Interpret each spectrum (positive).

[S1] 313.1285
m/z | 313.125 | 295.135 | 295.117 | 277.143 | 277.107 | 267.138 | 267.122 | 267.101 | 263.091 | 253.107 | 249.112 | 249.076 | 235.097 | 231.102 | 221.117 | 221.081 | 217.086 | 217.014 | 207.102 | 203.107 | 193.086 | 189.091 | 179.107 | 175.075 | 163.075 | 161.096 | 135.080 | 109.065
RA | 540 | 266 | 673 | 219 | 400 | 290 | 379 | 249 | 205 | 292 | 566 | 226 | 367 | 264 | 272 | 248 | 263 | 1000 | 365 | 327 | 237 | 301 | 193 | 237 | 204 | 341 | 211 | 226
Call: Neutral losses: 2 H2O to 277.107, CH2O2 + H2O to 249.112. Small ions: 109.065 C7H9O+. RT = 267 s

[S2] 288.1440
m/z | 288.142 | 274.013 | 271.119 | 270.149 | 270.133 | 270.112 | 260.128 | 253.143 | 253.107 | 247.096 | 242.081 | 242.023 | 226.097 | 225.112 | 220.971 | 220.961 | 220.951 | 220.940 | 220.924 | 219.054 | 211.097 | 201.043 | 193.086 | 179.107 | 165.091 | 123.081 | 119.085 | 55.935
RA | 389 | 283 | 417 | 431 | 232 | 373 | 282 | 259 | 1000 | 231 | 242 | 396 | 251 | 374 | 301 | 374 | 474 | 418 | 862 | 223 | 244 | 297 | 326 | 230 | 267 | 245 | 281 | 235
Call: Composition C13H22NO6+; not identified further. RT = 246 s

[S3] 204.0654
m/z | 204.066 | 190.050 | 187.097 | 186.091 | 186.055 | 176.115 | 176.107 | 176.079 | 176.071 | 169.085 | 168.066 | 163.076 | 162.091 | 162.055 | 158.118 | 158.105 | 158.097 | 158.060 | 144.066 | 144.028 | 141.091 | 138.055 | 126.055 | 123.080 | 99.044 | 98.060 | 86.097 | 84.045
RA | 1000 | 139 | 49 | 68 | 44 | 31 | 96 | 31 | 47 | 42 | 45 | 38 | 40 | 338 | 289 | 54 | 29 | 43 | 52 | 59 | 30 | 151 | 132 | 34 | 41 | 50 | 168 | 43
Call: Ion C11H10NO3+, likely [M+H]+ of C11H9NO3; structure open. RT = 247 s

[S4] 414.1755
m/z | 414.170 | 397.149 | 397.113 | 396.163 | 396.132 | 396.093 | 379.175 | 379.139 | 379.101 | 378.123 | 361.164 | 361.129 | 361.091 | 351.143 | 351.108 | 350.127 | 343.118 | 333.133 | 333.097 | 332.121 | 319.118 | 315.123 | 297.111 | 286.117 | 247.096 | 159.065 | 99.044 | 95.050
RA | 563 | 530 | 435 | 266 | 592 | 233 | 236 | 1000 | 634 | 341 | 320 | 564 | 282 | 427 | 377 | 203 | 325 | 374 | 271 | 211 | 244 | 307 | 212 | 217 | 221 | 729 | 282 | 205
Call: Neutral losses: H2O + NH3 to 379.139. Small ions: 99.044 C5H7O2+, 95.050 C6H7O+. RT = 262 s

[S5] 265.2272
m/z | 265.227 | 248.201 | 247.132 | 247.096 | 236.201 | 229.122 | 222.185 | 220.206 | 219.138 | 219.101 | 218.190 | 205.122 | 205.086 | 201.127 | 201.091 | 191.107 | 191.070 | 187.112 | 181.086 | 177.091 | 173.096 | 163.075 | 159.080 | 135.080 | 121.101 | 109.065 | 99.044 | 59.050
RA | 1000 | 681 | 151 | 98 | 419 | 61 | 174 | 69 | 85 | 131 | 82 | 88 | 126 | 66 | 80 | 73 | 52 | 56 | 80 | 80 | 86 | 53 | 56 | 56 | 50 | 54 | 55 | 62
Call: Tentative composition C16H29N2O+. Confidence 0.59. RT = 257 s.
Peak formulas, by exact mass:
- 265.227 = precursor
- 248.201 = C16H26NO+ (NH3 lost)
- 236.201 = C15H26NO+ (CH3N lost)
- 222.185 = C14H24NO+ (C2H5N lost)
- 220.206 = C15H26N+ (CH3NO lost)
- 218.190 = C15H24N+ (CH5NO lost)
- 135.080 = C9H11O+ (C7H18N2 lost)
- 121.101 = C9H13+ (C7H16N2O lost)
- 109.065 = C7H9O+ (C9H20N2 lost)
- 59.050 = C3H7O+

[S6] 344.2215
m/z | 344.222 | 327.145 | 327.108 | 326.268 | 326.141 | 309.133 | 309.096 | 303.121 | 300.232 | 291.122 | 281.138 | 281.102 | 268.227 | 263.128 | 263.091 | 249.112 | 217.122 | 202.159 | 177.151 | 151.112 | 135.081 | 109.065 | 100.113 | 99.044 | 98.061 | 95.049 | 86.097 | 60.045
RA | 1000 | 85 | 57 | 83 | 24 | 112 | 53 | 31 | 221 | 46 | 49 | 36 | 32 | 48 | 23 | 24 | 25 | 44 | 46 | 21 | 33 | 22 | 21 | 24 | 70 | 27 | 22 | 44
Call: Tentative composition C21H30NO3+. RT = 276 s

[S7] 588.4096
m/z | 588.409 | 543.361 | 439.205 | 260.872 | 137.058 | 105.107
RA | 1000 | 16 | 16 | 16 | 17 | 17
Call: Tentative composition C30H55N5NaO5+. Another ion of the same compound would help confirm this. RT = 256 s

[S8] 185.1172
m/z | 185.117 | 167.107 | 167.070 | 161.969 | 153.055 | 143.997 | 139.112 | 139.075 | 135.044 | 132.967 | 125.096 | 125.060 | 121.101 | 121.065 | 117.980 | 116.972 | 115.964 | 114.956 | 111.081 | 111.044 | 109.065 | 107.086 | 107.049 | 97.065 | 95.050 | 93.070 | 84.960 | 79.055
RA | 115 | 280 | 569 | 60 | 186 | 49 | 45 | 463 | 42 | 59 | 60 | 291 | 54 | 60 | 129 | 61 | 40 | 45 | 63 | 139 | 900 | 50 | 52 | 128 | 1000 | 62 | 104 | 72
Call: Ion C10H17O3+, likely [M+H]+ of C10H16O3; structure open. Confidence 0.89. RT = 258 s.
Peak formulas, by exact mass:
- 185.117 = precursor
- 167.107 = C10H15O2+ (H2O lost)
- 139.112 = C9H15O+ (CH2O2 lost)
- 139.075 = C8H11O2+ (C2H6O lost)
- 125.096 = C8H13O+ (C2H4O2 lost)
- 125.060 = C7H9O2+ (C3H8O lost)
- 121.101 = C9H13+ (CH2O2 + H2O lost)
- 121.065 = C8H9O+ (C2H8O2 lost)
- 111.081 = C7H11O+ (C3H6O2 lost)
- 111.044 = C6H7O2+ (C4H10O lost)
- 109.065 = C7H9O+ (C3H8O2 lost)
- 107.086 = C8H11+ (C2H6O3 lost)
- 107.049 = C7H7O+ (C3H10O2 lost)
- 97.065 = C6H9O+ (C4H8O2 lost)
- 95.050 = C6H7O+ (C4H10O2 lost)
- 93.070 = C7H9+ (C3H8O3 lost)
- 79.055 = C6H7+ (C4H10O3 lost)

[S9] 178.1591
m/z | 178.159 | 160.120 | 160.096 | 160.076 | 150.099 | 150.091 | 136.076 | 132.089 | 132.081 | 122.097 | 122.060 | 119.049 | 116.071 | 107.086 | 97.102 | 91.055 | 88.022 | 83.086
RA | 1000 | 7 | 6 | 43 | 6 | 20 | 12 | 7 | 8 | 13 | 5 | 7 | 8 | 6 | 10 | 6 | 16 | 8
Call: Tentative composition C12H20N+. RT = 242 s

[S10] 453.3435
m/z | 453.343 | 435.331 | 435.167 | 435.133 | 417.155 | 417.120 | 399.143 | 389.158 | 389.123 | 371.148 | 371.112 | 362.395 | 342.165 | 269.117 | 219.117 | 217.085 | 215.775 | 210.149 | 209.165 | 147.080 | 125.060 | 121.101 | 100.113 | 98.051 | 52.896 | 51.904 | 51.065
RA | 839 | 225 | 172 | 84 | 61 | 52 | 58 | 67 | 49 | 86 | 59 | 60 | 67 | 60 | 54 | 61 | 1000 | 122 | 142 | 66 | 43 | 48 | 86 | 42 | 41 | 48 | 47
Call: Composition C24H45N4O4+; not identified further. This scan alone may not settle the call. RT = 249 s

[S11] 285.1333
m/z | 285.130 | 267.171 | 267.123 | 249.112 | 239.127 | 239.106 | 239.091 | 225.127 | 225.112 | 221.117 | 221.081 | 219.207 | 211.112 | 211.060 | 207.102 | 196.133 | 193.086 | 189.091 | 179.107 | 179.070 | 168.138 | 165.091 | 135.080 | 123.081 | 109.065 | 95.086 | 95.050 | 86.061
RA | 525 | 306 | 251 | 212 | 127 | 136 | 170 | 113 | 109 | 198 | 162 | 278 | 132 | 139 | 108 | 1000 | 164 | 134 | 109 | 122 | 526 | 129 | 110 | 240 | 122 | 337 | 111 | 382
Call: Neutral losses: H2O to 267.123, 2 H2O to 249.112, CH2O2 + H2O to 221.117, C6H10O5 to 123.081. Small ions: 123.081 C8H11O+, 109.065 C7H9O+, 95.086 C7H11+, 95.050 C6H7O+, 86.061 C4H8NO+. RT = 267 s

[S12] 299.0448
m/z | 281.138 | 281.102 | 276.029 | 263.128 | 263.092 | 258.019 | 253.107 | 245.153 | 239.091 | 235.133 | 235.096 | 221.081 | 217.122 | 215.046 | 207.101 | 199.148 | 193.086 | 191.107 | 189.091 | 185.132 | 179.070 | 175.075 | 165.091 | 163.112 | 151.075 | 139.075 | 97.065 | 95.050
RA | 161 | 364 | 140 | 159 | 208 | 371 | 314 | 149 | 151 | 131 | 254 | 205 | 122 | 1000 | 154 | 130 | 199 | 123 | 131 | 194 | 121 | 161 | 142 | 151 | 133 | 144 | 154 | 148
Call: Small ions: 97.065 C6H9O+, 95.050 C6H7O+. RT = 249 s

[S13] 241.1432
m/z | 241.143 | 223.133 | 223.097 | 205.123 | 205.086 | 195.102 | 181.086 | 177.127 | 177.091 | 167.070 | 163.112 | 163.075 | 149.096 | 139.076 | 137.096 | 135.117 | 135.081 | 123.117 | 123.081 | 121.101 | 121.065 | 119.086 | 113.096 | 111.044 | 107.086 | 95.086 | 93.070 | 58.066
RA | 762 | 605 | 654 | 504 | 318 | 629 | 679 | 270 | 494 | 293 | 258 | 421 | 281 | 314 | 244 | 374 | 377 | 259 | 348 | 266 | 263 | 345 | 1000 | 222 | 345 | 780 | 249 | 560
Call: Ion C13H21O4+, likely [M+H]+ of C13H20O4; structure open. Confidence 0.88. RT = 244 s.
Peak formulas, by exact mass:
- 241.143 = precursor
- 223.133 = C13H19O3+ (H2O lost)
- 205.123 = C13H17O2+ (2 H2O lost)
- 195.102 = C11H15O3+ (C2H6O lost)
- 181.086 = C10H13O3+ (C3H8O lost)
- 177.127 = C12H17O+ (CH2O2 + H2O lost)
- 177.091 = C11H13O2+ (C2H8O2 lost)
- 167.070 = C9H11O3+ (C4H10O lost)
- 163.112 = C11H15O+ (C2H6O3 lost)
- 163.075 = C10H11O2+ (C3H10O2 lost)
- 149.096 = C10H13O+ (C3H8O3 lost)
- 139.076 = C8H11O2+ (C5H10O2 lost)
- 137.096 = C9H13O+ (C4H8O3 lost)
- 135.117 = C10H15+ (C3H6O4 lost)
- 135.081 = C9H11O+ (C4H10O3 lost)
- 123.117 = C9H15+ (C4H6O4 lost)
- 123.081 = C8H11O+ (C5H10O3 lost)
- 121.101 = C9H13+ (C4H8O4 lost)
- 121.065 = C8H9O+ (C5H12O3 lost)
- 119.086 = C9H11+ (C4H10O4 lost)
- 113.096 = C7H13O+ (C6H8O3 lost)
- 111.044 = C6H7O2+ (C7H14O2 lost)
- 107.086 = C8H11+ (C5H10O4 lost)
- 95.086 = C7H11+ (C6H10O4 lost)
- 93.070 = C7H9+ (C6H12O4 lost)

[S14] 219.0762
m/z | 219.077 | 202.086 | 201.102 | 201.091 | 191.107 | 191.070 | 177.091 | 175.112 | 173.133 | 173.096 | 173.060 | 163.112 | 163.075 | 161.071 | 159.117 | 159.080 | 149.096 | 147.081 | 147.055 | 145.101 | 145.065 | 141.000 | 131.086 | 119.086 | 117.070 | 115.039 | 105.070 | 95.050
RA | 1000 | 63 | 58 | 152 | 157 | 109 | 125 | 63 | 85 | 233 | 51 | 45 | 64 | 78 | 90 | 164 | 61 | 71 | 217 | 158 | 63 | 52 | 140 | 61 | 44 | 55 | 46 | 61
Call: Tentative composition C11H11N2O3+. RT = 246 s

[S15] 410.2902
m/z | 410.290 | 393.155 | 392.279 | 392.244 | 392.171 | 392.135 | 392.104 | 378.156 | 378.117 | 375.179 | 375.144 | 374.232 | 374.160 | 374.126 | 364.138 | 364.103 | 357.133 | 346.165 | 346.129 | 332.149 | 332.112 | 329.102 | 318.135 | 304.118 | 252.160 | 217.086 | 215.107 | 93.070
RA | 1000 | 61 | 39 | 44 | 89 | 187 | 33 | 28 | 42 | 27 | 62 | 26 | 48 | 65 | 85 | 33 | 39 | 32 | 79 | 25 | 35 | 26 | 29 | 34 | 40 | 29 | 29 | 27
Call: Small ions: 93.070 C7H9+. RT = 252 s

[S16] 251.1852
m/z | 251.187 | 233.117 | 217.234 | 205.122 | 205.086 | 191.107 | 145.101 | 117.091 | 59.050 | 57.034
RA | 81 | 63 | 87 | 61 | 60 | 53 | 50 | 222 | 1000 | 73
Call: Ion C12H27O5+, likely [M+H]+ of C12H26O5; structure open. This scan alone may not settle the call. Confidence 0.92. RT = 264 s.
Possible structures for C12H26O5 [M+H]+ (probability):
- 47% Tetrapropylene glycol, CC(O)COC(C)COC(C)COC(C)CO
- 5% CC(O)COC(C)COCC(C)OCC(C)O
- 5% 1-[2-[2-(2-hydroxypropoxy)propoxy]propoxy]propan-2-ol, CC(O)COCC(C)OCC(C)OCC(C)O
- 4% CC(O)COCC(C)OC(C)COCC(C)O
- 39% something else
Peak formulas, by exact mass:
- 251.187 = precursor
- 117.091 = C6H13O2+ (C6H14O3 lost)
- 59.050 = C3H7O+ (C9H20O4 lost)
- 57.034 = C3H5O+ (C9H22O4 lost)

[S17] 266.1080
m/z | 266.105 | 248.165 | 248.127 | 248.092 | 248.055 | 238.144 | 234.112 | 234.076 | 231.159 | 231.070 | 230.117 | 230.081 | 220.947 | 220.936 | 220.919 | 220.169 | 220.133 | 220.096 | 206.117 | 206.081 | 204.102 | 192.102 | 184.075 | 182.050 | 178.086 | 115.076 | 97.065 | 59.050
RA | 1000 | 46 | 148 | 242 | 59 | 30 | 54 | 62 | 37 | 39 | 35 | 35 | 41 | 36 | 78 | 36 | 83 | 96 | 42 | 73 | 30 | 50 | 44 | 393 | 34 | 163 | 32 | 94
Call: Small ions: 59.050 C3H7O+. RT = 251 s

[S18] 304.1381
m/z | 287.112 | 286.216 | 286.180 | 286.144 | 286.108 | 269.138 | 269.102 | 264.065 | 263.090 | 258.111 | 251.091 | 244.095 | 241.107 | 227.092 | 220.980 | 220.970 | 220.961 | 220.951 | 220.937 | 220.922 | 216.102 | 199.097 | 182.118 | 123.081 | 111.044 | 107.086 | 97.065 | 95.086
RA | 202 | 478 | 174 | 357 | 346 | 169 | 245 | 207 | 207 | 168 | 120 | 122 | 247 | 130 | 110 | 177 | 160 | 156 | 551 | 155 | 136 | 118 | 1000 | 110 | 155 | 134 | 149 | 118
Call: Neutral losses: NH3 to 287.112, H2O + NH3 to 269.102. Small ions: 123.081 C8H11O+, 111.044 C6H7O2+, 107.086 C8H11+, 97.065 C6H9O+, 95.086 C7H11+. RT = 263 s

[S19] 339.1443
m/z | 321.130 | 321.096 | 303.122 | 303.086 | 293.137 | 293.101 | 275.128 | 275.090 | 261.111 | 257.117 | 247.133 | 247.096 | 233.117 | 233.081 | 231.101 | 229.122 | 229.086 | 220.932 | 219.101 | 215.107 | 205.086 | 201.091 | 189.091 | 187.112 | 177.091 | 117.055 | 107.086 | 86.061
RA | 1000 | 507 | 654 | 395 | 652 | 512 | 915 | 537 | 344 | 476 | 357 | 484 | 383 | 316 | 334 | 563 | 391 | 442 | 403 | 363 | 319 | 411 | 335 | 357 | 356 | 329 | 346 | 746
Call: Small ions: 117.055 C5H9O3+, 107.086 C8H11+, 86.061 C4H8NO+. RT = 264 s

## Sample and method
Source given for the study: environmental samples
Sample metadata: extract: PPL solid-phase extraction; material: algae extract 45% in marine DOM; method: laboratory 8
Title: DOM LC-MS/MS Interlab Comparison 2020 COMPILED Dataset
